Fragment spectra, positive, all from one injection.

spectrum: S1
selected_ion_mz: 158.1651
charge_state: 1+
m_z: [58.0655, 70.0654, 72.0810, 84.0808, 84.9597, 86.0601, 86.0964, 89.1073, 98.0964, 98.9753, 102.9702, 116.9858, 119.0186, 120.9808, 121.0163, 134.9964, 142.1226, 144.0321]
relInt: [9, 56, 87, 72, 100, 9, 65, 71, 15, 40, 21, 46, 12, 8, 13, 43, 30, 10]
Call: Likely formula C8H19N3 ([M+H]+, ion C8H20N3+). Likely class: Organonitrogen compounds. Confidence 0.77. Eluted at 0.3 min.
Peaks:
m/z 98.0964 C6H12N+ (loss of C2H8N2)
m/z 89.1073 C4H13N2+ (loss of C4H7N)
m/z 86.0964 C5H12N+ (loss of C3H8N2)
m/z 84.0808 C5H10N+ (loss of C3H10N2)
m/z 72.0810 C4H10N+ (loss of C4H10N2)
m/z 70.0654 C4H8N+ (loss of C4H12N2)
m/z 58.0655 C3H8N+ (loss of C5H12N2)
Structure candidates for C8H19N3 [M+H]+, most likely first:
NCC=CCNCCCCN (in silico), p=0.12
N'-[3-(aziridin-1-yl)propyl]propane-1,3-diamine, NCCCNCCCN1CC1, p=0.04
something else, p=0.84

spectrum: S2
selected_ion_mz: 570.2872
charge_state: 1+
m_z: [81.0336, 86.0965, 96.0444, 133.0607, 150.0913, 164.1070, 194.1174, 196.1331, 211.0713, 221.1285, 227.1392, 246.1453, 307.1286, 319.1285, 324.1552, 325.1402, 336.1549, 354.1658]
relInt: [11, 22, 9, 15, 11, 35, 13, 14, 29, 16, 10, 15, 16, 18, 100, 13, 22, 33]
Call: By mass alone: 164.1070 C10H14NO+, 150.0913 C9H12NO+, 96.0444 C5H6NO+, 86.0965 C5H12N+, 81.0336 C5H5O+. Commonly read as 86.0965 (leucine or isoleucine immonium), though other structures fit. No formula scored well. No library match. Eluted at 0.3 min.

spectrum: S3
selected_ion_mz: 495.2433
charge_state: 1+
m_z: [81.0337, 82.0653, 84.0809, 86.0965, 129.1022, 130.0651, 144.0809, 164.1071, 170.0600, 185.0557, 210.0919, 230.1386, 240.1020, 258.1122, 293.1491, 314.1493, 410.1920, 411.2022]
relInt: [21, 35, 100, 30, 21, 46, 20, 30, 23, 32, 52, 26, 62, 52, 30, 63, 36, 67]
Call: Ion formula probably C23H35N4O8+. A better scan would help confirm this. Confidence 0.73. Eluted at 0.5 min.
Peaks:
m/z 410.1920 C19H28N3O7+ (loss of C4H7NO)
m/z 314.1493 C17H20N3O3+ (loss of C6H15NO5)
m/z 293.1491 C15H21N2O4+
m/z 258.1122 C15H16NO3+
m/z 240.1020 C15H14NO2+
m/z 230.1386 C11H20NO4+
m/z 210.0919 C14H12NO+
m/z 185.0557 C7H9N2O4+
m/z 170.0600 C11H8NO+
m/z 164.1071 C10H14NO+
m/z 144.0809 C10H10N+
m/z 130.0651 C9H8N+
m/z 129.1022 C6H13N2O+
m/z 86.0965 C5H12N+
m/z 84.0809 C5H10N+
m/z 82.0653 C5H8N+
m/z 81.0337 C5H5O+

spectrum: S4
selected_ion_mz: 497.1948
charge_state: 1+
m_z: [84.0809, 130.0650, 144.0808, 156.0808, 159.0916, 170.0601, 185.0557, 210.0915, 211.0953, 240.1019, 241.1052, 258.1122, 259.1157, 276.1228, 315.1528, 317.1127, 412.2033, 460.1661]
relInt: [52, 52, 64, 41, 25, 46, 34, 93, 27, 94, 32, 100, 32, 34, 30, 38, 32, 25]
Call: Likely formula C22H29N3O10 ([M+H]+, ion C22H30N3O10+). The selected precursor is its M+1 isotope peak. Confidence 0.92. Eluted at 0.6 min.

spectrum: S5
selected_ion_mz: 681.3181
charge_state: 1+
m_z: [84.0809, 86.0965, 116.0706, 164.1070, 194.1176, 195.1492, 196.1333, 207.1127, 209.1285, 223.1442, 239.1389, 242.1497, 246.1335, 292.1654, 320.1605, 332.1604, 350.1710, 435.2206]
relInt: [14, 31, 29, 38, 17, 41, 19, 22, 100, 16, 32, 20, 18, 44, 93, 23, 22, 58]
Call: By mass alone: 164.1070 C10H14NO+, 116.0706 C5H10NO2+, 86.0965 C5H12N+, 84.0809 C5H10N+. Commonly read as 86.0965 (leucine or isoleucine immonium), though other structures fit. Ranked ion formulas (unconfirmed): C28H49N4O15+ 0.08. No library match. Eluted at 0.6 min.

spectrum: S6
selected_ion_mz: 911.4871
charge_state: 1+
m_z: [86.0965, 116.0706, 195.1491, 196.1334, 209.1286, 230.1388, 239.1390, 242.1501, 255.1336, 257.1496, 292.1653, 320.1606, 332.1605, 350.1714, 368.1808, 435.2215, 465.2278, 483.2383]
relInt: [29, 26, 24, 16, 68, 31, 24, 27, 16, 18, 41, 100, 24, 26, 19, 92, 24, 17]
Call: By mass alone: 116.0706 C5H10NO2+, 86.0965 C5H12N+. Commonly read as 86.0965 (leucine or isoleucine immonium), though other structures fit. No formula scored well. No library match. Eluted at 0.7 min.

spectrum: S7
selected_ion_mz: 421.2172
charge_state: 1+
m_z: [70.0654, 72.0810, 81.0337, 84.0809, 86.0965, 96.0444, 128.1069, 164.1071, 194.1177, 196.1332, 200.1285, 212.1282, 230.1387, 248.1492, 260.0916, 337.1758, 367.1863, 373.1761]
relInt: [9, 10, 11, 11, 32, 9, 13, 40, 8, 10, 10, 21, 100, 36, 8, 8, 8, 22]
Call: Ion formula probably C18H33N2O9+. A better scan would help confirm this. Confidence 0.65. Eluted at 0.7 min.
Peaks:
m/z 367.1863 C18H27N2O6+ (loss of 3 H2O)
m/z 337.1758 C17H25N2O5+ (loss of CH8O4)
m/z 248.1492 C11H22NO5+ (loss of C7H11NO4)
m/z 230.1387 C11H20NO4+ (loss of C7H13NO5)
m/z 212.1282 C11H18NO3+
m/z 200.1285 C10H18NO3+
m/z 196.1332 C11H18NO2+
m/z 194.1177 C11H16NO2+
m/z 164.1071 C10H14NO+
m/z 128.1069 C7H14NO+
m/z 96.0444 C5H6NO+
m/z 86.0965 C5H12N+
m/z 84.0809 C5H10N+
m/z 81.0337 C5H5O+
m/z 72.0810 C4H10N+
m/z 70.0654 C4H8N+

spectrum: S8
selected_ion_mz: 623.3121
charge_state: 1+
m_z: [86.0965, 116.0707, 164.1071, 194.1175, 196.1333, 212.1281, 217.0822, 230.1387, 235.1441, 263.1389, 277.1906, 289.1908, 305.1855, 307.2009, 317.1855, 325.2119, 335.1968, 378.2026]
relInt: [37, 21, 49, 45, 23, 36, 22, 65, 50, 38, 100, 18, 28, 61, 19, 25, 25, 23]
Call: Ion formula probably C26H47N4O13+. Another ion of the same compound would help confirm this. Confidence 0.54. Eluted at 0.7 min.
Peaks:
m/z 378.2026 C21H30O6+•
m/z 335.1968 C18H27N2O4+
m/z 325.2119 C17H29N2O4+
m/z 317.1855 C18H25N2O3+
m/z 307.2009 C17H27N2O3+
m/z 305.1855 C17H25N2O3+
m/z 289.1908 C17H25N2O2+
m/z 277.1906 C16H25N2O2+
m/z 263.1389 C14H19N2O3+
m/z 235.1441 C13H19N2O2+
m/z 230.1387 C11H20NO4+
m/z 217.0822 C8H13N2O5+
m/z 212.1281 C11H18NO3+
m/z 196.1333 C11H18NO2+
m/z 194.1175 C11H16NO2+
m/z 164.1071 C10H14NO+
m/z 116.0707 C5H10NO2+
m/z 86.0965 C5H12N+

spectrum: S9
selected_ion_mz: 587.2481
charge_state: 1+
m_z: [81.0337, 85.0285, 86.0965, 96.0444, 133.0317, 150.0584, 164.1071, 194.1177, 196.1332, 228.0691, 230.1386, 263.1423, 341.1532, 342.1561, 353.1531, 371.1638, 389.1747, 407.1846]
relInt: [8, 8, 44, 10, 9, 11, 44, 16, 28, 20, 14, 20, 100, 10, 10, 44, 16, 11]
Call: Precursor loses C6H12O6 to 407.1846, C12H20O10 to 263.1423. By mass alone: 164.1071 C10H14NO+, 96.0444 C5H6NO+, 86.0965 C5H12N+, 85.0285 C4H5O2+, 81.0337 C5H5O+. Commonly read as 86.0965 (leucine or isoleucine immonium), though other structures fit. No formula scored well. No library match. Eluted at 0.7 min.

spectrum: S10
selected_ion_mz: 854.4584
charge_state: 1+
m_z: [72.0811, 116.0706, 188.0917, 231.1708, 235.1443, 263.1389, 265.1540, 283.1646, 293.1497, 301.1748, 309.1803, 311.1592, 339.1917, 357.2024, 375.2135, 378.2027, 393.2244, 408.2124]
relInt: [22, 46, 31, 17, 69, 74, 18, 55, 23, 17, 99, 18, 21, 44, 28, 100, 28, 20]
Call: By mass alone: 116.0706 C5H10NO2+, 72.0811 C4H10N+. No formula scored well. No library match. Eluted at 0.8 min.

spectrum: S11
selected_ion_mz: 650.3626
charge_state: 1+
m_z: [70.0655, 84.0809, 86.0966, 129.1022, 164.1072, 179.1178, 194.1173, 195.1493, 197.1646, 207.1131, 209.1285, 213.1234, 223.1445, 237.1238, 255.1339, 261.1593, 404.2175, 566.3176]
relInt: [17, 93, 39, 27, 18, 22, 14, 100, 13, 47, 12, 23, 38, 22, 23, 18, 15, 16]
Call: By mass alone: 164.1072 C10H14NO+, 129.1022 C6H13N2O+, 86.0966 C5H12N+, 84.0809 C5H10N+, 70.0655 C4H8N+. Commonly read as 86.0966 (leucine or isoleucine immonium), 84.0809 (lysine or pipecolate immonium), 70.0655 (proline immonium), though other structures fit. No formula scored well. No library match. Eluted at 0.8 min.

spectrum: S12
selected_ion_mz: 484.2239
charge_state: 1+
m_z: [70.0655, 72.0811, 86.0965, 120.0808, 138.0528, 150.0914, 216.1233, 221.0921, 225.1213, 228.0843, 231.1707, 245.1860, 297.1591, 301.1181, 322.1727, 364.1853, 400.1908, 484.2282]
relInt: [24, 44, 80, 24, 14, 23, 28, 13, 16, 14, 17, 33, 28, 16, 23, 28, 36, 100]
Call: Ion formula probably C20H35N3NaO9+. A better scan would help confirm this. Confidence 0.58. Eluted at 0.8 min.
Peaks:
m/z 484.2282 C20H35N3NaO9+ precursor
m/z 322.1727 C14H25N3NaO4+ (loss of C6H10O5)
m/z 297.1591 C18H21N2O2+ (loss of C2H14NNaO7)
m/z 245.1860 C12H25N2O3+
m/z 231.1707 C11H23N2O3+
m/z 228.0843 C8H15NNaO5+
m/z 225.1213 C9H18N2NaO3+
m/z 221.0921 C11H13N2O3+
m/z 216.1233 C10H18NO4+
m/z 150.0914 C9H12NO+
m/z 138.0528 C5H9NNaO2+
m/z 120.0808 C8H10N+
m/z 86.0965 C5H12N+
m/z 72.0811 C4H10N+
m/z 70.0655 C4H8N+

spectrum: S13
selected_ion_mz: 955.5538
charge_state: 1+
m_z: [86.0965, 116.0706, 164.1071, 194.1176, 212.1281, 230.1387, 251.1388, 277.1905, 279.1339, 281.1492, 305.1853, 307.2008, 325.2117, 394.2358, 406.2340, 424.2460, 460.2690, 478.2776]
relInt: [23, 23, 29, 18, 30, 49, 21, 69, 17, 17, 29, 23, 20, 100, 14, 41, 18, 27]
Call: By mass alone: 164.1071 C10H14NO+, 116.0706 C5H10NO2+, 86.0965 C5H12N+. Commonly read as 86.0965 (leucine or isoleucine immonium), though other structures fit. No formula scored well. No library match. Eluted at 1.0 min.

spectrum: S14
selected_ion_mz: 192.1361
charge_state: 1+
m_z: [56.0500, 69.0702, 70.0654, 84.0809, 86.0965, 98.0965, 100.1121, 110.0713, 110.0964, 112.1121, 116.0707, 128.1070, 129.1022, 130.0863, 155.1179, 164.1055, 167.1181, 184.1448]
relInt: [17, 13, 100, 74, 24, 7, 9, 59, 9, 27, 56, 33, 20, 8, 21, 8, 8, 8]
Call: Ion formula probably C10H19NNaO+. Another ion of the same compound would help confirm this. Confidence 0.65. Eluted at 1.0 min.
Peaks:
m/z 164.1055 C8H15NNaO+ (loss of C2H4)
m/z 128.1070 C7H14NO+ (loss of C3H5Na)
m/z 112.1121 C7H14N+ (loss of C3H5NaO)
m/z 110.0964 C7H12N+ (loss of C3H7NaO)
m/z 100.1121 C6H14N+ (loss of C4H5NaO)
m/z 98.0965 C6H12N+ (loss of C4H7NaO)
m/z 86.0965 C5H12N+ (loss of C5H7NaO)
m/z 84.0809 C5H10N+ (loss of C5H9NaO)
m/z 70.0654 C4H8N+ (loss of C6H11NaO)
m/z 69.0702 C5H9+ (loss of C5H10NNaO)
m/z 56.0500 C3H6N+ (loss of C7H13NaO)

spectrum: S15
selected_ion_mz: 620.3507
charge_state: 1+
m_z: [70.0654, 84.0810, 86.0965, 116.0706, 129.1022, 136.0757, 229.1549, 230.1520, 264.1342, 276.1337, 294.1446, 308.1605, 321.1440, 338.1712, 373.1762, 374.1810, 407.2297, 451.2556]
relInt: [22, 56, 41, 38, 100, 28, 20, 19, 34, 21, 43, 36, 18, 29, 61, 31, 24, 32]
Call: By mass alone: 136.0757 C8H10NO+, 129.1022 C6H13N2O+, 116.0706 C5H10NO2+, 86.0965 C5H12N+, 84.0810 C5H10N+, 70.0654 C4H8N+. Commonly read as 136.0757 (tyrosine immonium), 86.0965 (leucine or isoleucine immonium), 84.0810 (lysine or pipecolate immonium), though other structures fit. No formula scored well. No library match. Eluted at 1.1 min.

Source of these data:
Sample origin: Homo sapiens
Mass spectrometer: Q Exactive
Study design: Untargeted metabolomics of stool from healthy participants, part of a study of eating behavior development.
Method: C18 RP-UHPLC, Q Exactive, positive mode
Clinical group: healthy
Material: stool
Extract: ethanol-water (9:1)
Title: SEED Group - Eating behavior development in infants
Keywords: Metabolomics
